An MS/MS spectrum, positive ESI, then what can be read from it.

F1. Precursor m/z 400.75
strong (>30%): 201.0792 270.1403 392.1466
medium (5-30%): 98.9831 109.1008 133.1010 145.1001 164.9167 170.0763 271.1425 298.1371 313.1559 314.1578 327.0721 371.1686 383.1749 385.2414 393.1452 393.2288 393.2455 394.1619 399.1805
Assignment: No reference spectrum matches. No confident formula. Fragments with one fitting formula: 133.1010 C10H13+, 109.1008 C8H13+. Retention time: 877 s.

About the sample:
Study organism: Water
Run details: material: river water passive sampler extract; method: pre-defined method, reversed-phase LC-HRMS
Keywords: Network
Accession: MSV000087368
